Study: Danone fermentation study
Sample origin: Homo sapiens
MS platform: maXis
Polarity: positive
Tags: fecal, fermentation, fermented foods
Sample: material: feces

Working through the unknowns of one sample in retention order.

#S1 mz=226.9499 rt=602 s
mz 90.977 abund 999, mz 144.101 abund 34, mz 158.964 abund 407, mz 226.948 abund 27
Probably not a sample metabolite as such: salt cluster ion, C3HO4F3Na3+. A better scan would help confirm this. (p = 0.86)

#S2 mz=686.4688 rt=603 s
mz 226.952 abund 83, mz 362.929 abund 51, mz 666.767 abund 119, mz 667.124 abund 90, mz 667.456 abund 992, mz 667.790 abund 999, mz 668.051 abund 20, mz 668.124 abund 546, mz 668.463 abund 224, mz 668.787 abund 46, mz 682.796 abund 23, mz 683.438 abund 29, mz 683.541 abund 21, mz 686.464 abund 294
Best ion formula, uncertain: C34H64N5O9+. A better scan would help confirm this.

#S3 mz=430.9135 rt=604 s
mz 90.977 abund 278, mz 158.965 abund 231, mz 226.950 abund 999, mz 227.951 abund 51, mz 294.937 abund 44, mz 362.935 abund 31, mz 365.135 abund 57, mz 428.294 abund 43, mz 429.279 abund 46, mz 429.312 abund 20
Reads as inorganic or metal-containing ion. (p = 0.80)

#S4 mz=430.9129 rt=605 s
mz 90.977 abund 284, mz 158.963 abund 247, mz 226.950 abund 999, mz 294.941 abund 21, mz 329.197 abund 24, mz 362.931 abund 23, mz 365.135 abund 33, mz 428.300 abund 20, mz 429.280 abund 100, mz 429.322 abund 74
Reads as inorganic or metal-containing ion. (p = 0.80)

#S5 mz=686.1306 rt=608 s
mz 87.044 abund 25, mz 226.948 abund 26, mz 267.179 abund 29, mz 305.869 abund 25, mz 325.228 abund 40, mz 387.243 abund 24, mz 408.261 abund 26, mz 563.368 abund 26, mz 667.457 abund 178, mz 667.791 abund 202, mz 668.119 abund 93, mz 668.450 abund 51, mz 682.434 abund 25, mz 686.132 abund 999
Neutral losses: H2O to 668.119. Small ions: 87.044 C4H7O2+. No confident formula. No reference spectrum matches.

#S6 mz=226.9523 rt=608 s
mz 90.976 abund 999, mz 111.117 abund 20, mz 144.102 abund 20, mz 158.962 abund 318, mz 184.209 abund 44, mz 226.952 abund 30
Probably not a sample metabolite as such: salt cluster ion, C3HO4F3Na3+. (p = 0.97)

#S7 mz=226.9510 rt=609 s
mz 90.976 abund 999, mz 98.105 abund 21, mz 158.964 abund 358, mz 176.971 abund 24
Probably not a sample metabolite as such: salt cluster ion, C3HO4F3Na3+. A better scan would help confirm this. (p = 0.95)

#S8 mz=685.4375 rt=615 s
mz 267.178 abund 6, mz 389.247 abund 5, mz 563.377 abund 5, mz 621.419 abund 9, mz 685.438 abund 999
Neutral losses: CH2O2 + H2O to 621.419. [M+Na]+ of C42H63O4P; best candidate, uncertain: Tris(2,4-di-tert-butylphenyl)phosphate, CC(C)(C)c1ccc(OP(=O)(Oc2ccc(C(C)(C)C)cc2C(C)(C)C)Oc2ccc(C(C)(C)C)cc2C(C)(C)C)c(C(C)(C)C)c1. This ion alone may not settle the call. (p = 0.68)

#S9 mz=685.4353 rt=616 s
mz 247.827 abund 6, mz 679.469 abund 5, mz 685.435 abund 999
Best ion formula, uncertain: C42H63NaO4P+. This ion alone may not settle the call.

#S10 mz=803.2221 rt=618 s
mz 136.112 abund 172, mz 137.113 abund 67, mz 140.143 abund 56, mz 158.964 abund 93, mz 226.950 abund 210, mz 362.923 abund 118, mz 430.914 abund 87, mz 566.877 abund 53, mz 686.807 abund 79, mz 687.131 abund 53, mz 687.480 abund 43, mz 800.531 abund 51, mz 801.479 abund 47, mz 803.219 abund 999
Small ions: 140.143 C9H18N+, 136.112 C9H14N+. No confident formula. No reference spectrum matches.

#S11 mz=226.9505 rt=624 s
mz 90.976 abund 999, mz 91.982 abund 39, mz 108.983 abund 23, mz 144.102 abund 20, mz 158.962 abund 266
Probably not a sample metabolite as such: salt cluster ion, C3HO4F3Na3+. A better scan would help confirm this. (p = 0.90)

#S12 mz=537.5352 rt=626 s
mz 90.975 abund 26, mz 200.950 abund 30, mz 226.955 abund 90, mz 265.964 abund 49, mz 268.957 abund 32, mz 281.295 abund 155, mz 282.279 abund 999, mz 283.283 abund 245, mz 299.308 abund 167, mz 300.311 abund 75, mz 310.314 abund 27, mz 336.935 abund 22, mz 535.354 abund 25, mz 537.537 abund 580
[M+H]+ of C34H68N2O2; a weak lead is N-[2-(hexadecanoylamino)ethyl]hexadecanamide, CCCCCCCCCCCCCCCC(=O)NCCNC(=O)CCCCCCCCCCCCCCC or something close to it. A better scan would help confirm this. (p = 0.70).
Possible structures for C34H68N2O2 [M+H]+ (probability): 0.70 N-[2-(hexadecanoylamino)ethyl]hexadecanamide, CCCCCCCCCCCCCCCC(=O)NCCNC(=O)CCCCCCCCCCCCCCC; 0.30 none of these

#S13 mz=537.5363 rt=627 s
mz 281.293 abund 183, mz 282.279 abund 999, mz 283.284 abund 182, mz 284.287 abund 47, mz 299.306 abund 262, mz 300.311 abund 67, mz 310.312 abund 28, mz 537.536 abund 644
[M+H]+ of C34H68N2O2; a weak lead is N-[2-(hexadecanoylamino)ethyl]hexadecanamide, CCCCCCCCCCCCCCCC(=O)NCCNC(=O)CCCCCCCCCCCCCCC or something close to it. A better scan would help confirm this. (p = 0.70).
Possible structures for C34H68N2O2 [M+H]+ (probability): 0.70 N-[2-(hexadecanoylamino)ethyl]hexadecanamide, CCCCCCCCCCCCCCCC(=O)NCCNC(=O)CCCCCCCCCCCCCCC; 0.30 none of these

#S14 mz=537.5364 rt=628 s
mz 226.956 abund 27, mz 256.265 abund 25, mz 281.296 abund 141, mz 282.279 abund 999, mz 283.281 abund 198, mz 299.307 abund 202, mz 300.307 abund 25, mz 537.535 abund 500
[M+H]+ of C34H68N2O2; a weak lead is N-[2-(hexadecanoylamino)ethyl]hexadecanamide, CCCCCCCCCCCCCCCC(=O)NCCNC(=O)CCCCCCCCCCCCCCC or something close to it. A better scan would help confirm this. (p = 0.70).
Possible structures for C34H68N2O2 [M+H]+ (probability): 0.70 N-[2-(hexadecanoylamino)ethyl]hexadecanamide, CCCCCCCCCCCCCCCC(=O)NCCNC(=O)CCCCCCCCCCCCCCC; 0.30 none of these

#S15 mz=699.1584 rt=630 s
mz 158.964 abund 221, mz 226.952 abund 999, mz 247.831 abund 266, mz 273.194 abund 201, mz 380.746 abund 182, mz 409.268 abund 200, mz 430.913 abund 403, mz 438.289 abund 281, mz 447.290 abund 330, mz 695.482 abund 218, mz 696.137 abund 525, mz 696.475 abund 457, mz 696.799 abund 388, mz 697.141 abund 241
No confident formula. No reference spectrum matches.

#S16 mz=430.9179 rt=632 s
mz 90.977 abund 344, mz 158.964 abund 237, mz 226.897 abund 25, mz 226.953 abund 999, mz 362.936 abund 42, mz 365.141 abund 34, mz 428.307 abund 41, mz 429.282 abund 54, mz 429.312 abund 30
Reads as inorganic or metal-containing ion. (p = 0.80)

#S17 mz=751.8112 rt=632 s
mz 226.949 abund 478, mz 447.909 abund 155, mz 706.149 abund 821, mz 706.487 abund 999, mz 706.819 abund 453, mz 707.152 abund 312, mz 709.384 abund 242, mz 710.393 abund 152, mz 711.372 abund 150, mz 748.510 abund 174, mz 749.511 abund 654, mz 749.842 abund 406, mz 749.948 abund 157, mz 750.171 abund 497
No confident formula. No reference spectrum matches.

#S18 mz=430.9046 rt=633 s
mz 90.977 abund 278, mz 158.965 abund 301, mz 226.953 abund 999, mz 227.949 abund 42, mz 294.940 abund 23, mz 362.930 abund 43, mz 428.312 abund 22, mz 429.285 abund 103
Reads as inorganic or metal-containing ion. (p = 0.80)

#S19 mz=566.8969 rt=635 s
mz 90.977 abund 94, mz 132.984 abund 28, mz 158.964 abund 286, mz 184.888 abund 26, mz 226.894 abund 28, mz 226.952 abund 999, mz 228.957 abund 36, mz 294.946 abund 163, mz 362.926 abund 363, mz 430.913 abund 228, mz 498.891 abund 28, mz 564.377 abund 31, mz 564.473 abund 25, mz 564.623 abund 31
Reads as inorganic or metal-containing ion. (p = 0.80)

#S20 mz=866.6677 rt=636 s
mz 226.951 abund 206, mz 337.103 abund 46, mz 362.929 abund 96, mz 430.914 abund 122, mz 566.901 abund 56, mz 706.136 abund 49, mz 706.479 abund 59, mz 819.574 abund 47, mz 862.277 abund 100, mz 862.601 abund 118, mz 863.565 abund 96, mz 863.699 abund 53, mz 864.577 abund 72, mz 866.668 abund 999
Best ion formula, uncertain: C48H93NNaO10+. This ion alone may not settle the call.

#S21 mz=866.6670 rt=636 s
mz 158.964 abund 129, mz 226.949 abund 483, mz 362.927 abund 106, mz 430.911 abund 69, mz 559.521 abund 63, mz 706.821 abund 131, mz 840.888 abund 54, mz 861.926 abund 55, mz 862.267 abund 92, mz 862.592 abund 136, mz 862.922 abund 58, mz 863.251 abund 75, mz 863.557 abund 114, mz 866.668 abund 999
Best ion formula, uncertain: C48H93NNaO10+. This ion alone may not settle the call.

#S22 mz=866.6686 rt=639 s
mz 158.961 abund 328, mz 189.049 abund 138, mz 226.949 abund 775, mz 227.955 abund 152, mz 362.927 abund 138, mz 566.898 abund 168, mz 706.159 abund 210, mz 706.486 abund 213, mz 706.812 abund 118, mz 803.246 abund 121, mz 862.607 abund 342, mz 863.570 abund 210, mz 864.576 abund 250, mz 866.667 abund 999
Best ion formula, uncertain: C48H93NNaO10+. This ion alone may not settle the call. Much of the strong signal is not assigned to this ion.

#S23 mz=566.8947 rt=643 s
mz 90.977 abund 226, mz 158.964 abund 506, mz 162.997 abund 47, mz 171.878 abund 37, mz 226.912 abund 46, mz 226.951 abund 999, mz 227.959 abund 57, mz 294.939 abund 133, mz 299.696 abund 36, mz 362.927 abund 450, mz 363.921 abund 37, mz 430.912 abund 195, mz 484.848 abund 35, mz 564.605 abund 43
Reads as inorganic or metal-containing ion. (p = 0.80)

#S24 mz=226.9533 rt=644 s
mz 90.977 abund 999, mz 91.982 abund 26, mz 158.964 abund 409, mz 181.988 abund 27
Probably not a sample metabolite as such: salt cluster ion, C3HO4F3Na3+. (p = 0.97)

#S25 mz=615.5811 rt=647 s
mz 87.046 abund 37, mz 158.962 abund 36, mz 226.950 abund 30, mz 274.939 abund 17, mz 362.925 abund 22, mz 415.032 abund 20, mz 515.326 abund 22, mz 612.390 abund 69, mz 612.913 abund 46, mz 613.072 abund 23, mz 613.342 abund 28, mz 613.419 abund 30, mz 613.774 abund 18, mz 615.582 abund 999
Best ion formula, uncertain: C38H76N2NaO2+. This ion alone may not settle the call.

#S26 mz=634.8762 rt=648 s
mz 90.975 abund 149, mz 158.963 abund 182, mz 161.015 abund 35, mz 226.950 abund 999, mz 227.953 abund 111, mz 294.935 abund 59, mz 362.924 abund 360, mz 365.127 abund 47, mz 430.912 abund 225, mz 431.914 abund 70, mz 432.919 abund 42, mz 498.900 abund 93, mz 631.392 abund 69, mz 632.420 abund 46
Reads as inorganic or metal-containing ion. (p = 0.80)

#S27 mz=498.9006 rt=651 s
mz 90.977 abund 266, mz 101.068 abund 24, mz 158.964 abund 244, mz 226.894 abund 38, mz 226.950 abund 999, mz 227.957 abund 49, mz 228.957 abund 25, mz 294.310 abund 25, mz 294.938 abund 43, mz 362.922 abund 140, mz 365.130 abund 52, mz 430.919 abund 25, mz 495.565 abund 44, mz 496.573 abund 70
Reads as inorganic or metal-containing ion. (p = 0.80)

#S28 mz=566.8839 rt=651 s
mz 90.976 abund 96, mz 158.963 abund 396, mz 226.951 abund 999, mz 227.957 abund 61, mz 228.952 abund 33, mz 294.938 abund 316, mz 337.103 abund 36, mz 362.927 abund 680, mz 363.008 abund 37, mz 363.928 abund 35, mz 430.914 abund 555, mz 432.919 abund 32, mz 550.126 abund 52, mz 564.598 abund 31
Reads as inorganic or metal-containing ion. (p = 0.80)

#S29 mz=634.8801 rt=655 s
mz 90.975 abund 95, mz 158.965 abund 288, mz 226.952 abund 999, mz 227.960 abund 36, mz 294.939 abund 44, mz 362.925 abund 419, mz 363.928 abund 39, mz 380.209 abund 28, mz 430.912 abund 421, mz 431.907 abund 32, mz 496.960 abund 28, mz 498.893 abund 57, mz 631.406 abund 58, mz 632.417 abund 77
Reads as inorganic or metal-containing ion. (p = 0.80)
